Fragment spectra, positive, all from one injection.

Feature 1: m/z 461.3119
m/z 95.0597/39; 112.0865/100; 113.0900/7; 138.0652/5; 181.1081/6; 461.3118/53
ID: Best ion formula, uncertain: C25H41N4O4+. Estimated probability 0.63. Elutes at 563 s.
Assigned peaks: 95.0597: C5H7N2+; 112.0865: C5H10N3+; 138.0652: C6H8N3O+; 181.1081: C8H13N4O+; 461.3118: C25H41N4O4+ precursor

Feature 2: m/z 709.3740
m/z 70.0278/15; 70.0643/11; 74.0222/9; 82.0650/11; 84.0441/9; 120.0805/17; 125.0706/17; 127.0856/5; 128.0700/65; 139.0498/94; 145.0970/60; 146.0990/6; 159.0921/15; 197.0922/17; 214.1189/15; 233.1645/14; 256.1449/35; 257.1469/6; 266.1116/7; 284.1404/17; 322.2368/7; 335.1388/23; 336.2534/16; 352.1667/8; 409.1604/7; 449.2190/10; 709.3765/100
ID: Low-mass fragments fit 139.0498 C6H7N2O2+, 125.0706 C6H9N2O+, 120.0805 C8H10N+, 84.0441 C4H6NO+, 82.0650 C5H8N+, 70.0643 C4H8N+, 70.0278 C3H4NO+. Elutes at 550 s.

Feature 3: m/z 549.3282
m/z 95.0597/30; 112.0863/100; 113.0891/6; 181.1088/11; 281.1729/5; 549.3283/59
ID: Low-mass fragments fit 112.0863 C5H10N3+, 95.0597 C5H7N2+. Elutes at 527 s.

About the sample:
Organism: Burkholderia cenocepacia
MS platform: impact II
Medium: synthetic CF sputum medium (SCFM2)
Strain: J2315
Method: positive mode, impact II
Study: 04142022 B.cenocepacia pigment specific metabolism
Tags: Burkholderia cenocepacia, pyomelanin, biotransformation, methylthiolation, SCFM2
MassIVE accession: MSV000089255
